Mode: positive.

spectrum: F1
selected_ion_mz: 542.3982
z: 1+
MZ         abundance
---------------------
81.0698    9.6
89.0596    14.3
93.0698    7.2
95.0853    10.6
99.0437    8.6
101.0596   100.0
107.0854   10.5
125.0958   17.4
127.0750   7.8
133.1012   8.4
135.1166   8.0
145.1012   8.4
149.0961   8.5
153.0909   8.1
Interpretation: Formula candidates: C37H52NO2+ 0.87. If C37H52NO2+: peaks explained: 153.0909 C9H13O2+, 149.0961 C10H13O+, 145.1012 C11H13+, 135.1166 C10H15+, 133.1012 C10H13+, 127.0750 C7H11O2+, 125.0958 C8H13O+, 107.0854 C8H11+, 101.0596 C5H9O2+, 99.0437 C5H7O2+, 95.0853 C7H11+, 93.0698 C7H9+, 81.0698 C6H9+. RT = 309 s

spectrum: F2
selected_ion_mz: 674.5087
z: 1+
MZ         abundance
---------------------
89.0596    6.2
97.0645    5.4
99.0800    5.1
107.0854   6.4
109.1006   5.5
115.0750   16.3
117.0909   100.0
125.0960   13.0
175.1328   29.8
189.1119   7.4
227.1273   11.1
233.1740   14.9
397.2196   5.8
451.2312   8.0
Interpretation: Small ions: 125.0960 C8H13O+, 117.0909 C6H13O2+, 115.0750 C6H11O2+, 109.1006 C8H13+, 107.0854 C8H11+, 99.0800 C6H11O+, 97.0645 C6H9O+, 89.0596 C4H9O2+. Formula candidates: C39H68N3O6+ 0.48; C37H73NO7P+ 0.22. RT = 315 s

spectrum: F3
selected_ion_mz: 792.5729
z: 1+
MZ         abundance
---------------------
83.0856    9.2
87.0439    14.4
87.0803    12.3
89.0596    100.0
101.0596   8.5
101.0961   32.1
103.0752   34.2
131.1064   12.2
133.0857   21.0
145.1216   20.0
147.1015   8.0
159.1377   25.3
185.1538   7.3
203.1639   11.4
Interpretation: Small ions: 159.1377 C9H19O2+, 147.1015 C7H15O3+, 145.1216 C8H17O2+, 133.0857 C6H13O3+, 131.1064 C7H15O2+, 103.0752 C5H11O2+, 101.0961 C6H13O+, 101.0596 C5H9O2+, 89.0596 C4H9O2+, 87.0803 C5H11O+, 87.0439 C4H7O2+, 83.0856 C6H11+. RT = 315 s

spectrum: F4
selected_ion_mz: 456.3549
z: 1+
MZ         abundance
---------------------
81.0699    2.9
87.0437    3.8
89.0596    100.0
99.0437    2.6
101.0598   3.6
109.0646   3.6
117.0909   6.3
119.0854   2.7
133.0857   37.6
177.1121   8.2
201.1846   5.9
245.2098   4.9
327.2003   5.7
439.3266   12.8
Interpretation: Small ions: 133.0857 C6H13O3+, 117.0909 C6H13O2+, 89.0596 C4H9O2+. RT = 310 s

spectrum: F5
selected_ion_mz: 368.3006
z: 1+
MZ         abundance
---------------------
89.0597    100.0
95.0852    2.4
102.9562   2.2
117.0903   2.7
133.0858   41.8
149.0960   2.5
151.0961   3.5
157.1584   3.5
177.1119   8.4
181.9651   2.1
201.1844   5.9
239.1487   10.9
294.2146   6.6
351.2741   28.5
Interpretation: Tentatively 3,6,9,12,15-Pentaoxatricosan-1-ol, CCCCCCCCOCCOCCOCCOCCOCCO (C18H38O6, [M+NH4]+). RT = 308 s.
Peak formulas, by exact mass: 89.0597 C4H9O2+ | 133.0858 C6H13O3+ | 177.1119 C8H17O4+ | 201.1844 C12H25O2+ | 239.1487 C10H23O6+ | 351.2741 C18H39O6+ (NH3 lost)
Ranked candidates for C18H38O6 [M+NH4]+: 70% 3,6,9,12,15-Pentaoxatricosan-1-ol, CCCCCCCCOCCOCCOCCOCCOCCO | 30% not listed

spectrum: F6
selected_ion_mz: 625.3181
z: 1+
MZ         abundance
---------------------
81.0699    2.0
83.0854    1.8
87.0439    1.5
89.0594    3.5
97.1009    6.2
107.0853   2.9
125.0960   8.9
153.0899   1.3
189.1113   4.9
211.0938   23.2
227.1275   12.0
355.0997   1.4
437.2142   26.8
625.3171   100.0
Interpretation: Tentative composition C30H50NaO12+. RT = 313 s.
Peak formulas, by exact mass: 81.0699 C6H9+ | 83.0854 C6H11+ | 87.0439 C4H7O2+ | 89.0594 C4H9O2+ | 97.1009 C7H13+ | 107.0853 C8H11+ | 125.0960 C8H13O+ | 153.0899 C9H13O2+ | 189.1113 C9H17O4+ | 211.0938 C9H16NaO4+ | 227.1275 C12H19O4+ | 355.0997 C14H20NaO9+ | 437.2142 C21H34NaO8+ | 625.3171 C30H50NaO12+ (precursor)

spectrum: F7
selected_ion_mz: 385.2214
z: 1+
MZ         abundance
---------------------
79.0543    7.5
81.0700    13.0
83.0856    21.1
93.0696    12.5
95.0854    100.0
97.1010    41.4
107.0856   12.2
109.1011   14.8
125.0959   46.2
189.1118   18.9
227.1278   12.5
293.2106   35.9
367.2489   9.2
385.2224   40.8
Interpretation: Formula candidates: C20H33O7+ 0.88. If C20H33O7+: assigned ions: 293.2106 C18H29O3+, 227.1278 C12H19O4+, 189.1118 C9H17O4+, 125.0959 C8H13O+, 109.1011 C8H13+, 107.0856 C8H11+, 97.1010 C7H13+, 95.0854 C7H11+, 93.0696 C7H9+, 83.0856 C6H11+, 81.0700 C6H9+, 79.0543 C6H7+. RT = 319 s

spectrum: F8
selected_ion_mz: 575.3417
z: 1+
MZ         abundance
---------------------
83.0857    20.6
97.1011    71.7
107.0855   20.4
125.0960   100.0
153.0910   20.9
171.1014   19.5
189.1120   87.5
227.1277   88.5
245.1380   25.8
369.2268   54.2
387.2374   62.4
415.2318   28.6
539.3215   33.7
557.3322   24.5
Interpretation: Tentative composition C29H51O11+. RT = 308 s.
Peak formulas, by exact mass: 83.0857 C6H11+ | 97.1011 C7H13+ | 107.0855 C8H11+ | 125.0960 C8H13O+ | 153.0910 C9H13O2+ | 171.1014 C9H15O3+ | 189.1120 C9H17O4+ | 227.1277 C12H19O4+ | 245.1380 C12H21O5+ | 369.2268 C20H33O6+ | 387.2374 C20H35O7+ | 415.2318 C21H35O8+ | 539.3215 C29H47O9+ (2 H2O lost) | 557.3322 C29H49O10+ (H2O lost)

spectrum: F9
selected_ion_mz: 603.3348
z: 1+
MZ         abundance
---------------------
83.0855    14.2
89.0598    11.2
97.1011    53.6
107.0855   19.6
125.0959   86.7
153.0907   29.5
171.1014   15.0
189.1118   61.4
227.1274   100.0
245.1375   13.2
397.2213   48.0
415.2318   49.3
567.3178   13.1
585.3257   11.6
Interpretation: Tentative composition C30H51O12+. RT = 313 s.
Peak formulas, by exact mass: 83.0855 C6H11+ | 89.0598 C4H9O2+ | 97.1011 C7H13+ | 107.0855 C8H11+ | 125.0959 C8H13O+ | 153.0907 C9H13O2+ | 171.1014 C9H15O3+ | 189.1118 C9H17O4+ | 227.1274 C12H19O4+ | 245.1375 C12H21O5+ | 397.2213 C21H33O7+ | 415.2318 C21H35O8+ | 585.3257 C30H49O11+ (H2O lost)

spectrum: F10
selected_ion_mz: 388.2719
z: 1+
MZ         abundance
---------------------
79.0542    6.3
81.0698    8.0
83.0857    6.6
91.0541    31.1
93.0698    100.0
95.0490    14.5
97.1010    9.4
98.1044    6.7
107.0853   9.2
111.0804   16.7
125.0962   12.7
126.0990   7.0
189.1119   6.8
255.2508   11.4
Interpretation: Small ions: 125.0962 C8H13O+, 111.0804 C7H11O+, 107.0853 C8H11+, 97.1010 C7H13+, 95.0490 C6H7O+, 93.0698 C7H9+, 91.0541 C7H7+, 83.0857 C6H11+, 81.0698 C6H9+, 79.0542 C6H7+. RT = 307 s

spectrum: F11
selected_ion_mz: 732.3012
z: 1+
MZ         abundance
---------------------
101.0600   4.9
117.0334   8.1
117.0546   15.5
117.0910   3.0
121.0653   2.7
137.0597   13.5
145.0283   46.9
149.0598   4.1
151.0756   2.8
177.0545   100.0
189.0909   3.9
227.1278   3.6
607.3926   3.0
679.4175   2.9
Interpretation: Tentatively COc1cc(C=CC(=O)OCC(Cc2ccc(O)c(OC)c2)C(COC(=O)C=Cc2ccc(O)c(OC)c2)Cc2ccc(O)c(OC)c2)ccc1O (C40H42O12, [M+NH4]+). RT = 316 s.
Peak formulas, by exact mass: 101.0600 C5H9O2+ | 117.0334 C8H5O+ | 117.0546 C5H9O3+ | 137.0597 C8H9O2+ | 145.0283 C9H5O2+ | 149.0598 C9H9O2+ | 177.0545 C10H9O3+
Ranked candidates for C40H42O12 [M+NH4]+: 62% COc1cc(C=CC(=O)OCC(Cc2ccc(O)c(OC)c2)C(COC(=O)C=Cc2ccc(O)c(OC)c2)Cc2ccc(O)c(OC)c2)ccc1O | 7% COc1ccc(C=CC(=O)OCC(Cc2ccc(O)c(OC)c2)C(COC(=O)C=Cc2ccc(O)c(OC)c2)Cc2ccc(O)c(OC)c2)cc1O | 31% not listed

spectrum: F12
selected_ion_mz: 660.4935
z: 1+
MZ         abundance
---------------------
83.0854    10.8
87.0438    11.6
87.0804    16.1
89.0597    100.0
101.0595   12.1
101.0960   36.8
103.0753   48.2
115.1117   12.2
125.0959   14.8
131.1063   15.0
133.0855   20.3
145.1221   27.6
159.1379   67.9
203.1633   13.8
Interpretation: Small ions: 159.1379 C9H19O2+, 145.1221 C8H17O2+, 133.0855 C6H13O3+, 131.1063 C7H15O2+, 125.0959 C8H13O+, 115.1117 C7H15O+, 103.0753 C5H11O2+, 101.0960 C6H13O+, 101.0595 C5H9O2+, 89.0597 C4H9O2+, 87.0804 C5H11O+, 87.0438 C4H7O2+, 83.0854 C6H11+. RT = 320 s

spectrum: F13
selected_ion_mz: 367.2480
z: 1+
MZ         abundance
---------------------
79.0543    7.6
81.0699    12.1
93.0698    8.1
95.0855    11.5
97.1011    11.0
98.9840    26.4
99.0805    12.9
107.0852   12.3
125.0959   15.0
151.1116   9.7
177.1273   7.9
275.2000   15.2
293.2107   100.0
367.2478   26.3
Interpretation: Tentative composition C21H35O5+. This scan alone may not settle the call. RT = 316 s.
Peak formulas, by exact mass: 79.0543 C6H7+ | 81.0699 C6H9+ | 93.0698 C7H9+ | 95.0855 C7H11+ | 97.1011 C7H13+ | 99.0805 C6H11O+ | 107.0852 C8H11+ | 125.0959 C8H13O+ | 151.1116 C10H15O+ | 177.1273 C12H17O+ | 275.2000 C18H27O2+ (C3H8O3 lost) | 293.2107 C18H29O3+ (C3H6O2 lost) | 367.2478 C21H35O5+ (precursor)

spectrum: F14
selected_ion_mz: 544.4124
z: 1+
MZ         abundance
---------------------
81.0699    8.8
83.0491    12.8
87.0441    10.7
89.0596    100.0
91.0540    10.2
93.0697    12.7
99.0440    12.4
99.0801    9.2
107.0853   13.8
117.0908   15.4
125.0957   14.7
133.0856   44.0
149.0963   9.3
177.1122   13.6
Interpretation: Small ions: 149.0963 C10H13O+, 133.0856 C6H13O3+, 125.0957 C8H13O+, 117.0908 C6H13O2+, 107.0853 C8H11+, 99.0801 C6H11O+, 99.0440 C5H7O2+, 93.0697 C7H9+, 91.0540 C7H7+, 89.0596 C4H9O2+, 87.0441 C4H7O2+, 83.0491 C5H7O+, 81.0699 C6H9+. RT = 312 s

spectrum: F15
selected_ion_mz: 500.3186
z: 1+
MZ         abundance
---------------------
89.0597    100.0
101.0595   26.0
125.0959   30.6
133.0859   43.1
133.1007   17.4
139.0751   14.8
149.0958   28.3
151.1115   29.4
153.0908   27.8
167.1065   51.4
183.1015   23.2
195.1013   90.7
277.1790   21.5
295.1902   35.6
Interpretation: Small ions: 167.1065 C10H15O2+, 153.0908 C9H13O2+, 151.1115 C10H15O+, 149.0958 C10H13O+, 139.0751 C8H11O2+, 133.1007 C10H13+, 133.0859 C6H13O3+, 125.0959 C8H13O+, 101.0595 C5H9O2+, 89.0597 C4H9O2+. RT = 309 s

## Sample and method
Species named by the depositors: Homo sapiens
Mass spectrometer: Q Exactive
Extract: ethanol
Material: surface swab
Setting: house
Dataset: Homechem LCMS data
Keywords: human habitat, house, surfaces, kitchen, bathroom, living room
